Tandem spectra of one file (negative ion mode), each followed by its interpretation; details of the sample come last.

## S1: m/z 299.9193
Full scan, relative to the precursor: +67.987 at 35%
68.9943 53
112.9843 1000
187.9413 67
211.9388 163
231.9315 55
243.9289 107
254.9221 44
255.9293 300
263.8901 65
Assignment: Likely inorganic or metal-containing ion. RT 2034 s. CE 21.5.

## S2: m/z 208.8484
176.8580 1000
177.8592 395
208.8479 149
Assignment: Likely inorganic or metal-containing ion. RT 2034 s. CE 21.5.

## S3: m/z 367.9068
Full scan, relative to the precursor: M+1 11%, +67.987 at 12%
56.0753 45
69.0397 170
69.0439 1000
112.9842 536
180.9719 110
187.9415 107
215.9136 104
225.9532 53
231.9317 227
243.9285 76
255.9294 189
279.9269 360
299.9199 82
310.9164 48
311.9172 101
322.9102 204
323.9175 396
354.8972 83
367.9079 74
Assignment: Likely inorganic or metal-containing ion. RT 2035 s. CE 21.5.

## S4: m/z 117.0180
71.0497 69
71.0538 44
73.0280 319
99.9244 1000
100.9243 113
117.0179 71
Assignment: Likely inorganic or metal-containing ion. The spectrum may be mixed. RT 2035 s. CE 21.5.

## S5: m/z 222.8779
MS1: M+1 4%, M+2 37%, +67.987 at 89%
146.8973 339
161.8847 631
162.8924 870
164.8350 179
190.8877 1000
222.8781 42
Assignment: Likely inorganic or metal-containing ion. RT 2036 s. CE 21.5.

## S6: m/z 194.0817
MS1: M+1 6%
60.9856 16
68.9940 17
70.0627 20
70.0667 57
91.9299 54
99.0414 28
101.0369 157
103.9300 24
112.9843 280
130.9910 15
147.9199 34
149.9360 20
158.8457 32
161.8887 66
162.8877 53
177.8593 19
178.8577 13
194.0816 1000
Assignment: Likely inorganic or metal-containing ion. This scan alone may not settle the call. RT 2036 s. CE 21.5.

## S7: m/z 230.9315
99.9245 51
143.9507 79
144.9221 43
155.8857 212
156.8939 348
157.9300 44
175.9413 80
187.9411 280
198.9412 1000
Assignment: Likely inorganic or metal-containing ion. RT 2036 s. CE 21.5.

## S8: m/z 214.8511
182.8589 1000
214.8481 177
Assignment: Likely inorganic or metal-containing ion. This scan alone may not settle the call. The spectrum may be mixed. RT 2036 s. CE 21.5.

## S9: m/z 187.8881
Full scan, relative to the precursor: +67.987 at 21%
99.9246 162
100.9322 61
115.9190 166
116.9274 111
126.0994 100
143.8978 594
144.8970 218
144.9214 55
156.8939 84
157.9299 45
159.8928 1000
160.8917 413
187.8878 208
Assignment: Likely inorganic or metal-containing ion. RT 2036 s. CE 21.5.

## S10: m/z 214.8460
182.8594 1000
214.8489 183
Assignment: Likely inorganic or metal-containing ion. This scan alone may not settle the call. The spectrum may be mixed. RT 2036 s. CE 21.5.

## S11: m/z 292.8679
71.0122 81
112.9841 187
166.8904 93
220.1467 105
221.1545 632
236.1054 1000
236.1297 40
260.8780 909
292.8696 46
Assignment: Likely inorganic or metal-containing ion. This scan alone may not settle the call. The spectrum may be mixed. RT 2038 s. CE 21.5.

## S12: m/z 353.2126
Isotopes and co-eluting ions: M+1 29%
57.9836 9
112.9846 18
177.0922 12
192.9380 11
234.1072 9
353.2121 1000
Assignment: Tentative composition C23H29O3-. This scan alone may not settle the call. RT 2039 s. CE 21.5.

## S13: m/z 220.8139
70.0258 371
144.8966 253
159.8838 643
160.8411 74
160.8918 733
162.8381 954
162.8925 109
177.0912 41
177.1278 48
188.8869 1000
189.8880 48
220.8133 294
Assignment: Likely inorganic or metal-containing ion. The spectrum may be mixed. RT 2040 s. CE 21.5.

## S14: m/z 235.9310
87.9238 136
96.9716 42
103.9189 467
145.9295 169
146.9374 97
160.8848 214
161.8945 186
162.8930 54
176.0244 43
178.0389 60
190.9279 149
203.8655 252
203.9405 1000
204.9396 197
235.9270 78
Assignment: Likely inorganic or metal-containing ion. The spectrum may be mixed. RT 2040 s. CE 21.5.

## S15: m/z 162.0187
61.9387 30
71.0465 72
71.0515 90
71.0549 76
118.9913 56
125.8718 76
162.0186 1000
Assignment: Likely inorganic or metal-containing ion. This scan alone may not settle the call. RT 2040 s. CE 21.5.

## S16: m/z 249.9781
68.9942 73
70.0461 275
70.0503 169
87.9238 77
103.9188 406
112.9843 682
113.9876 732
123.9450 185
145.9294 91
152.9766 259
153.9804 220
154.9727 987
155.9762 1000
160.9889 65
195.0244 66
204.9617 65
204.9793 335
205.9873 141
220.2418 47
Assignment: Likely inorganic or metal-containing ion. The spectrum may be mixed. RT 2041 s. CE 21.5.

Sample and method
Species: Solanum lycopersicum
Acquired on: Thermo Q Exactive Plus Orbitrap
Preparation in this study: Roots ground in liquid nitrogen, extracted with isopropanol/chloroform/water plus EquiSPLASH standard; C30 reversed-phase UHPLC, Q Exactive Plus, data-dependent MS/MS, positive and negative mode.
Sample: material: roots; strain: Moneymaker; method: C30 reversed phase, negative mode; extract: isopropanol/chloroform/methanol lipid extraction; treatment: control (no waterlogging)
Project: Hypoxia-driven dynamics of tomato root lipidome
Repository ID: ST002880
